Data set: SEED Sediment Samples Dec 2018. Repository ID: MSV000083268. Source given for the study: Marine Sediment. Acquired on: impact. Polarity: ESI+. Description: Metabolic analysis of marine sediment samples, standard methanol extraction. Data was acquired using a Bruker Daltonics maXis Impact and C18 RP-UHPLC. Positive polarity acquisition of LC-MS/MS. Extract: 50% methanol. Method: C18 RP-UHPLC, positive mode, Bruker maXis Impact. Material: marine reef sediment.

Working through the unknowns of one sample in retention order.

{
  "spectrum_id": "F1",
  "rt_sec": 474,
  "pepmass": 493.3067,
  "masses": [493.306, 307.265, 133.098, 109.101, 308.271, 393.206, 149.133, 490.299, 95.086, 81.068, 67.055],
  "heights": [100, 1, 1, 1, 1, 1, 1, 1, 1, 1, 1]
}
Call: Ion formula probably C30H41N2O4+. This scan alone may not settle the call.
Fragment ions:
67.055 C5H7+
95.086 C7H11+
109.101 C8H13+
133.098 C5H13N2O2+
149.133 C11H17+
393.206 C25H29O4+
493.306 precursor

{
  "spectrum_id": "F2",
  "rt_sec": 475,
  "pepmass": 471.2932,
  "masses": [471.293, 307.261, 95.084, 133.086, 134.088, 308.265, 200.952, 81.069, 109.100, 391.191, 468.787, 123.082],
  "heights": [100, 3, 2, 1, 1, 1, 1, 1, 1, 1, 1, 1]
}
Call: Ion formula probably C25H43O8+. This scan alone may not settle the call.

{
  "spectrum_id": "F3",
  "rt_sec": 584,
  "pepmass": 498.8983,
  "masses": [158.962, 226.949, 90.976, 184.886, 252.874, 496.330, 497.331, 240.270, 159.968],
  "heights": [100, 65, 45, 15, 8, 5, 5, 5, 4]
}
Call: Likely salt cluster ion: C7H3O10F6Na6+.

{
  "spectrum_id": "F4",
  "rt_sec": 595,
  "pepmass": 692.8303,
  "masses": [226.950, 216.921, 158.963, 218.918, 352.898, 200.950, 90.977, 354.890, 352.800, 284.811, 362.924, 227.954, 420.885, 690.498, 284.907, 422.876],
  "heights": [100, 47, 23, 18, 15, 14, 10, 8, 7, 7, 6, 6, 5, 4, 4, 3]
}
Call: Reads as inorganic or metal-containing ion.

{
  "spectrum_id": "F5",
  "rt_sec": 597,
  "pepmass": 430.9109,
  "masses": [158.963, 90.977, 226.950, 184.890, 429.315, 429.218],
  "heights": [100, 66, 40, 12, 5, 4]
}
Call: Likely salt cluster ion: C6H6O12Na7+.

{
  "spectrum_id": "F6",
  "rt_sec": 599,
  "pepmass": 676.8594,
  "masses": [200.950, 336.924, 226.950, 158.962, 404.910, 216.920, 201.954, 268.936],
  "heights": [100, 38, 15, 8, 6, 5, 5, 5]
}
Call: Reads as inorganic or metal-containing ion.

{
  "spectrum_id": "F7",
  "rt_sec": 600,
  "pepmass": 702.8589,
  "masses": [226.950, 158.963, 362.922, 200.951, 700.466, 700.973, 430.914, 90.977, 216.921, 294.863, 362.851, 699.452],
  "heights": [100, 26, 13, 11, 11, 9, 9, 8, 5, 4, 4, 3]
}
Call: Likely salt cluster ion: C7H14O21P2Na9+.

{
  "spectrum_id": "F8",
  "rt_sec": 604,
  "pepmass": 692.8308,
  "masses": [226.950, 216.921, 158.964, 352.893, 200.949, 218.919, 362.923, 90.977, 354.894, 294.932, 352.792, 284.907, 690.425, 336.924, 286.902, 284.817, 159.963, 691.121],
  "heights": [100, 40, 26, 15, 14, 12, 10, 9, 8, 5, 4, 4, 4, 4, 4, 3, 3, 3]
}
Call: Reads as inorganic or metal-containing ion.

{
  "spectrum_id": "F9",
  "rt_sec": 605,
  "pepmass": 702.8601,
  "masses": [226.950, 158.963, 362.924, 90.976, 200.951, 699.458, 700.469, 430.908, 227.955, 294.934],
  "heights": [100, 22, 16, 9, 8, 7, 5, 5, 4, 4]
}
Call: Likely salt cluster ion: C7H14O21P2Na9+. This scan alone may not settle the call.

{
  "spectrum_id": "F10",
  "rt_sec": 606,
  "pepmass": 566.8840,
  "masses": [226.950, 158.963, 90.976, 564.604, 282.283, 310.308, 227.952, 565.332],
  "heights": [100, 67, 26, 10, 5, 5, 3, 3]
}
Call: Reads as inorganic or metal-containing ion.

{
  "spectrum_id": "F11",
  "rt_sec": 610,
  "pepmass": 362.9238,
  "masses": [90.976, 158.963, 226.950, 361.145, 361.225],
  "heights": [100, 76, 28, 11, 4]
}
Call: Reads as inorganic or metal-containing ion.

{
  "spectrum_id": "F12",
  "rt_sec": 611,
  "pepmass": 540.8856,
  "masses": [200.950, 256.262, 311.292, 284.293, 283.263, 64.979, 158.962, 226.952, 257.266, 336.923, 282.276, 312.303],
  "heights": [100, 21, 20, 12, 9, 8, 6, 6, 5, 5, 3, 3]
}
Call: Reads as inorganic or metal-containing ion.

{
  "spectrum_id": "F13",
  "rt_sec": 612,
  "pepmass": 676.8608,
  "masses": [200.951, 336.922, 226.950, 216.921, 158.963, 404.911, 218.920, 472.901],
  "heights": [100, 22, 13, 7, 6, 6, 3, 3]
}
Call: Reads as inorganic or metal-containing ion.

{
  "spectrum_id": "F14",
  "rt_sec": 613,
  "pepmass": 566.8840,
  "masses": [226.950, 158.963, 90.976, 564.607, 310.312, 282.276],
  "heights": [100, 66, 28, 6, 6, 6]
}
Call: Reads as inorganic or metal-containing ion.

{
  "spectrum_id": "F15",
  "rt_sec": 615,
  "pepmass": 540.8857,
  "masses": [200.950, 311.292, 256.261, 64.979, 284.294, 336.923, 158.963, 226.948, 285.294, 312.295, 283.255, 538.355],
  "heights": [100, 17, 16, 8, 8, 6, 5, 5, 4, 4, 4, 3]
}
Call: Reads as inorganic or metal-containing ion.
